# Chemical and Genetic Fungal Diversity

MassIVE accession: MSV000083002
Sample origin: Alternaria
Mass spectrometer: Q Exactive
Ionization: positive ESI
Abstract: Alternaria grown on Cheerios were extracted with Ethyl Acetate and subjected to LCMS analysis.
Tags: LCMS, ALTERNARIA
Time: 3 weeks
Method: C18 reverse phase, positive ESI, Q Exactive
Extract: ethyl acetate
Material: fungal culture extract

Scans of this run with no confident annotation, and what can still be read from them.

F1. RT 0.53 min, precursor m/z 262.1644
57.034 ... 130 = C3H5O+
67.054 ... 123 = C5H7+
79.054 ... 119 = C6H7+
81.070 ... 178 = C6H9+
86.096 ... 114 = C5H12N+
93.070 ... 107 = C7H9+
95.049 ... 222 = C6H7O+
95.085 ... 296 = C7H11+
97.028 ... 101 = C5H5O2+
99.044 ... 131 = C5H7O2+
105.070 ... 178 = C8H9+
107.049 ... 99 = C7H7O+
109.101 ... 127 = C8H13+
121.028 ... 318 = C7H5O2+
121.064 ... 124 = C8H9O+
122.096 ... 107 = C8H12N+
125.060 ... 403 = C7H9O2+
127.039 ... 114 = C6H7O3+
137.060 ... 138 = C8H9O2+
139.039 ... 1000 = C7H7O3+
147.117 ... 94 = C11H15+
161.132 ... 147
167.033 ... 97
171.065 ... 98
174.149 ... 93 = C9H20NO2+
177.091 ... 135 = C11H13O2+
178.095 ... 106
181.086 ... 220 = C10H13O3+
205.086 ... 94
206.089 ... 141
217.051 ... 110
217.086 ... 172
218.089 ... 132
219.065 ... 137
245.080 ... 184
245.226 ... 121
-> Ion formula probably C12H24NO5+. Estimated probability 0.57.

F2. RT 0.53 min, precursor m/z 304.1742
57.034 ... 14
69.034 ... 38
85.065 ... 37
86.096 ... 11
88.076 ... 13
95.049 ... 13
95.085 ... 12
97.028 ... 11
102.091 ... 37
103.095 ... 14
107.085 ... 13
108.068 ... 20
109.076 ... 29
113.059 ... 1000 = C6H9O2+
114.063 ... 33
121.028 ... 23
123.055 ... 12
133.075 ... 21
139.039 ... 29
153.054 ... 14
165.066 ... 16
177.054 ... 15
189.102 ... 16
201.102 ... 14
203.108 ... 13
217.097 ... 15
221.117 ... 14
227.081 ... 25
229.097 ... 33
245.092 ... 40
267.113 ... 11
268.154 ... 14
274.998 ... 34
286.165 ... 16
287.164 ... 15
304.172 ... 20 = precursor
-> [M+NH4]+ of C14H22O6; best candidate, uncertain: C=C(C)C(=O)OCCOCCOCCOC(=O)C(=C)C. Estimated probability 0.60.
Ranked candidates for C14H22O6 [M+NH4]+: C=C(C)C(=O)OCCOCCOCCOC(=O)C(=C)C: 60%; 9,10-dihydro-(6R,11R,12R,14R)-colletodiol, CC1CC(O)C(O)CCC(=O)OC(C)CC=CC(=O)O1: 3%; 8-[2-(2-methylprop-2-enoyloxy)ethoxy]-8-oxooctanoic acid, C=C(C)C(=O)OCCOC(=O)CCCCCCC(=O)O: 3%; other: 34%

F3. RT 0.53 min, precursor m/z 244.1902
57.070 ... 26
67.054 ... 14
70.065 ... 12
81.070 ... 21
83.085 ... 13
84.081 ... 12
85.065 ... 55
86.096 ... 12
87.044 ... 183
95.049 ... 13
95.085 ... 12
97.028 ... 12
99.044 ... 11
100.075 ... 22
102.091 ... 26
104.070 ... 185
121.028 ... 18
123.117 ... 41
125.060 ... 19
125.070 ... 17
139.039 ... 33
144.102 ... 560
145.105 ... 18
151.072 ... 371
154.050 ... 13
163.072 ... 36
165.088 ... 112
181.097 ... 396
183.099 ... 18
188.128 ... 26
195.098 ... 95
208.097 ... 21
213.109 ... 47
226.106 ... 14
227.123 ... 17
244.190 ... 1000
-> Ion C13H26NO3+, likely [M+H]+ of C13H25NO3; structure open.

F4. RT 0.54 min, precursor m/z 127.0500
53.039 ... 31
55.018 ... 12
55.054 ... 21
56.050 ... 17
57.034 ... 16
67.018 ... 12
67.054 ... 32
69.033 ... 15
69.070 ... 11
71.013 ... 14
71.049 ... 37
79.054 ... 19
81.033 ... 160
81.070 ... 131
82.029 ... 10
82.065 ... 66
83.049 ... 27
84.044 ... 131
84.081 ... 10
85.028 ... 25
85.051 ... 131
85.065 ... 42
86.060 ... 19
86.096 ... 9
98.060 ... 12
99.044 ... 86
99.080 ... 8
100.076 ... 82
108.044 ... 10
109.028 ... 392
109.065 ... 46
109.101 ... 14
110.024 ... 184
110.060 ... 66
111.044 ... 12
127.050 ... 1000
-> The ion is C5H7N2O2+. A better scan would help confirm this.

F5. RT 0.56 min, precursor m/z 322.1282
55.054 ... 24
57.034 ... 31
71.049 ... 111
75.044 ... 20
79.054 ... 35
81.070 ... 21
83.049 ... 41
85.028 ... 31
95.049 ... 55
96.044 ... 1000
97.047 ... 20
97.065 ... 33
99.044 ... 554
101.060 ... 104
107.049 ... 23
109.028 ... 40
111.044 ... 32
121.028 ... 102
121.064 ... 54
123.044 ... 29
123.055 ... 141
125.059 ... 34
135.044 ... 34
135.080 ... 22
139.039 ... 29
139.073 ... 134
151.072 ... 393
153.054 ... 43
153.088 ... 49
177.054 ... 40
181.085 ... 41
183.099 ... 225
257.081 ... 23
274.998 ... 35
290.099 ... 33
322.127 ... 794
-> Low-mass fragments fit 123.055 C6H7N2O+, 121.064 C8H9O+, 101.060 C5H9O2+, 99.044 C5H7O2+, 96.044 C5H6NO+, 95.049 C6H7O+, 71.049 C4H7O+. No confident formula. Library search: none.

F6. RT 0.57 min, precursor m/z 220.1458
57.070 ... 28 = C4H9+
60.045 ... 35 = C2H6NO+
67.054 ... 11
69.070 ... 12
72.044 ... 17
80.026 ... 202 = C2H7ClN+
81.070 ... 16
85.065 ... 69 = C5H9O+
86.096 ... 20
90.055 ... 237
95.049 ... 13
95.085 ... 11
98.024 ... 14
103.075 ... 18
105.070 ... 35
116.034 ... 39
120.057 ... 611 = C5H11ClN+
121.060 ... 12
122.096 ... 24
123.117 ... 59 = C9H15+
124.075 ... 19
132.102 ... 29
142.086 ... 12
146.060 ... 12
160.075 ... 18
161.060 ... 14
164.083 ... 45 = C7H15ClNO+
173.128 ... 18
174.054 ... 23
175.075 ... 20
175.087 ... 32
184.096 ... 55
202.049 ... 20
202.107 ... 88
203.070 ... 17
220.146 ... 1000 = precursor
-> Ion C11H23ClNO+, likely [M+H]+ of C11H22ClNO; structure open. Estimated probability 0.76.
Ranked candidates for C11H22ClNO [M+H]+: CC1(C)CC(O)CC(C)(C)N1CCCl (in silico): 18%; other: 82%

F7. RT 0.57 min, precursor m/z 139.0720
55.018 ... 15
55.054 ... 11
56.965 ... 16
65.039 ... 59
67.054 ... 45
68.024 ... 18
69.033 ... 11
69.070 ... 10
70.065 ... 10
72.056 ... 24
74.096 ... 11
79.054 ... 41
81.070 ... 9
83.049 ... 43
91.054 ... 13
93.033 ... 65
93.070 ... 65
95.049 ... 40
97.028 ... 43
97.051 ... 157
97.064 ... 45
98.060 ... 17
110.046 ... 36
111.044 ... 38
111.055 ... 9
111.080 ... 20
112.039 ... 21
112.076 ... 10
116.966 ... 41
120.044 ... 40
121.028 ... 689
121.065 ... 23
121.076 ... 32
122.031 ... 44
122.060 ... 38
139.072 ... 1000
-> The ion is C4H7N6+. A better scan would help confirm this.

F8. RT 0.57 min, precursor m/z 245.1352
70.065 ... 11
81.070 ... 12
85.065 ... 20
87.044 ... 74 = C4H7O2+
100.075 ... 15
104.070 ... 65 = C4H10NO2+
105.069 ... 11
121.028 ... 16
123.116 ... 14
125.059 ... 18
136.075 ... 12
138.054 ... 13
139.039 ... 31
140.070 ... 16
144.102 ... 203
145.106 ... 20
149.023 ... 53
151.072 ... 1000
152.077 ... 26
154.049 ... 38
163.072 ... 175 = C6H7N6+
165.088 ... 313 = C6H9N6+
166.088 ... 13
167.033 ... 51
181.050 ... 12
181.083 ... 171 = C6H9N6O+
181.097 ... 65
183.099 ... 42 = C6H11N6O+
195.099 ... 366 = C7H11N6O+
196.097 ... 31
199.027 ... 16
205.010 ... 11
212.090 ... 12
213.109 ... 168 = C7H13N6O2+
214.107 ... 46
227.125 ... 50 = C8H15N6O2+
-> Ion formula probably C8H17N6O3+. A better scan would help confirm this. Estimated probability 0.68.
Ranked candidates for C8H16N6O3 [M+H]+: COCNc1nc(NCO)nc(NCOC)n1: 25%; COCN(COC)c1nc(N)nc(NCO)n1: 11%; other: 64%

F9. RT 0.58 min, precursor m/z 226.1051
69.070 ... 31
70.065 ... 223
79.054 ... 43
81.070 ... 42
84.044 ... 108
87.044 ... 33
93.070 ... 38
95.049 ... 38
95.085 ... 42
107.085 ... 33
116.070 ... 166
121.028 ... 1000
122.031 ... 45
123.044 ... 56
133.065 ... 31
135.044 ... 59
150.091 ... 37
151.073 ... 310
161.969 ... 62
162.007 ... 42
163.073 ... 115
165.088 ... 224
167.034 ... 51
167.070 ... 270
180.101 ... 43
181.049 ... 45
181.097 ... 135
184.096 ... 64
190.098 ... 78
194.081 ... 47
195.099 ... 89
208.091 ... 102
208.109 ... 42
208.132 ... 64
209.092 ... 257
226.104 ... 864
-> Precursor loses C2H5NO2 to 151.073. Low-mass fragments fit 116.070 C5H10NO2+, 84.044 C4H6NO+, 70.065 C4H8N+. No confident formula. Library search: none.

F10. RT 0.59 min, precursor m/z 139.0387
55.018 ... 17
55.054 ... 16
56.965 ... 24
65.039 ... 81 = C5H5+
67.054 ... 55 = C5H7+
68.024 ... 15
69.033 ... 16
69.070 ... 15
70.065 ... 14
72.056 ... 24
74.096 ... 14
79.054 ... 55
83.049 ... 61 = C5H7O+
91.054 ... 23
93.033 ... 80 = C6H5O+
93.070 ... 97
95.049 ... 54 = C6H7O+
97.028 ... 62 = C5H5O2+
97.051 ... 157
97.065 ... 72
98.060 ... 21
109.076 ... 44
110.046 ... 33
111.044 ... 61 = C6H7O2+
111.055 ... 16
111.080 ... 29
112.039 ... 23
112.075 ... 14
116.966 ... 67
120.044 ... 73
121.028 ... 1000 = C7H5O2+
121.065 ... 31
121.076 ... 183
122.031 ... 50
122.060 ... 47
139.039 ... 132 = precursor
-> Ion C7H7O3+, likely [M+H]+ of C7H6O3; structure open. Estimated probability 0.75.
Ranked candidates for C7H6O3 [M+H]+: 3-(furan-2-yl)prop-2-enoic acid, O=C(O)C=Cc1ccco1: 6%; 5-(2-oxopropylidene)furan-2-one, CC(=O)C=C1C=CC(=O)O1: 5%; other: 89%

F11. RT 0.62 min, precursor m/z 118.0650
53.039 ... 77 = C4H5+
55.018 ... 12
55.054 ... 60
57.034 ... 63
57.070 ... 46
58.065 ... 66
58.073 ... 10
59.049 ... 15
59.073 ... 29
60.045 ... 49
62.990 ... 12
65.039 ... 14
69.034 ... 22
70.076 ... 11
70.080 ... 25
71.049 ... 31
72.044 ... 26
72.081 ... 381
73.028 ... 11
75.044 ... 13
81.033 ... 11
85.028 ... 12
91.054 ... 1000 = C7H7+
95.049 ... 198
100.076 ... 43
100.112 ... 40
101.060 ... 31
103.054 ... 12
105.045 ... 37
115.054 ... 68
118.065 ... 739 = precursor
-> Ion formula probably C8H8N+. A better scan would help confirm this. Estimated probability 0.73.

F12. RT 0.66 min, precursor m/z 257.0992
55.054 ... 43 = C4H7+
57.034 ... 38
57.070 ... 45 = C4H9+
60.045 ... 60
62.982 ... 46
69.070 ... 43 = C5H9+
74.060 ... 87
81.070 ... 63 = C6H9+
83.085 ... 64 = C6H11+
95.049 ... 58 = C6H7O+
95.085 ... 61 = C7H11+
100.076 ... 235
101.060 ... 40
109.101 ... 39
121.028 ... 78 = C7H5O2+
123.080 ... 46 = C8H11O+
123.117 ... 37
126.091 ... 42
133.064 ... 40
137.060 ... 40
139.039 ... 39
144.102 ... 237
151.075 ... 112 = C9H11O2+
161.059 ... 50 = C10H9O2+
167.143 ... 110
179.070 ... 131 = C10H11O3+
194.078 ... 109
196.096 ... 53
197.080 ... 73 = C10H13O4+
211.108 ... 42
212.037 ... 85
229.085 ... 78
239.068 ... 40
239.088 ... 1000 = C10H16NaO5+
240.090 ... 45
257.099 ... 885 = precursor
-> Ion formula probably C10H18NaO6+. This ion alone may not settle the call. Estimated probability 0.52.

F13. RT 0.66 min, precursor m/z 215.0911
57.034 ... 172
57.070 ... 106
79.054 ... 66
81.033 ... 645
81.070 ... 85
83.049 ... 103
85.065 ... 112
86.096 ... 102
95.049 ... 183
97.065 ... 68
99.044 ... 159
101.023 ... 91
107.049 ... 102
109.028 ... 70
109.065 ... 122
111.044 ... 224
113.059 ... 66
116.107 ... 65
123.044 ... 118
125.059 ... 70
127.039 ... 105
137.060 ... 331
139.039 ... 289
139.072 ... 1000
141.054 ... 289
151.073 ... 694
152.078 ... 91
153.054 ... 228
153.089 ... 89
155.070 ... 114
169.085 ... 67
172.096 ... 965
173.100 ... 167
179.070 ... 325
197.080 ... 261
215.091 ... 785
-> Precursor loses H2O to 197.080, 2 H2O to 179.070, C2H4O2 to 155.070, C5H8O4 to 83.049. Low-mass fragments fit 155.070 C8H11O3+, 153.054 C8H9O3+, 141.054 C7H9O3+, 139.039 C7H7O3+, 137.060 C8H9O2+, 127.039 C6H7O3+, 125.059 C7H9O2+, 123.044 C7H7O2+, 113.059 C6H9O2+, 111.044 C6H7O2+, 109.065 C7H9O+, 109.028 C6H5O2+, 107.049 C7H7O+, 101.023 C4H5O3+, 99.044 C5H7O2+, 97.065 C6H9O+, 95.049 C6H7O+, 85.065 C5H9O+, 83.049 C5H7O+, 81.070 C6H9+, 81.033 C5H5O+, 79.054 C6H7+, 57.070 C4H9+, 57.034 C3H5O+. No confident formula. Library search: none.

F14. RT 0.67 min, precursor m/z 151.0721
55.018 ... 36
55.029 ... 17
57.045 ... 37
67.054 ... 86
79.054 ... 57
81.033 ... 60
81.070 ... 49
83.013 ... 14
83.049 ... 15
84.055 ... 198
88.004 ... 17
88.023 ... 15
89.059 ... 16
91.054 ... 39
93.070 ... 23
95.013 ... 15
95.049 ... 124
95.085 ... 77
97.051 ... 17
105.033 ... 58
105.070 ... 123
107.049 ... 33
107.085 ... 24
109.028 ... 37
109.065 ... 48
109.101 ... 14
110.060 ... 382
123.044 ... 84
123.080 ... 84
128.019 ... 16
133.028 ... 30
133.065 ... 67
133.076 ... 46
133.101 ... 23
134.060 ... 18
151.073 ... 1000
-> Ion formula probably C7H12NaO2+. This ion alone may not settle the call.

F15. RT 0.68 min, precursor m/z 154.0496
55.018 ... 104 = C3H3O+
67.054 ... 47 = C5H7+
72.937 ... 124
79.054 ... 70 = C6H7+
81.033 ... 42 = C5H5O+
81.070 ... 40
83.049 ... 32 = C5H7O+
90.947 ... 38
93.070 ... 33
95.049 ... 143 = C6H7O+
97.065 ... 23
107.049 ... 89
107.060 ... 26
107.085 ... 18
109.028 ... 96 = C6H5O2+
109.064 ... 49
109.076 ... 59
109.101 ... 22
111.044 ... 30 = C6H7O2+
111.080 ... 49
113.963 ... 301
125.060 ... 29
125.071 ... 98
126.055 ... 17 = C6H8NO2+
127.039 ... 61 = C6H7O3+
130.982 ... 40
131.974 ... 163
135.044 ... 28
135.055 ... 19
135.080 ... 17
136.039 ... 389 = C7H6NO2+
137.023 ... 97 = C7H5O3+
137.043 ... 35
137.059 ... 27
138.018 ... 44 = C6H4NO3+
154.049 ... 1000 = precursor
-> Ion C7H8NO3+, likely [M+H]+ of C7H7NO3; structure open. Estimated probability 0.85.
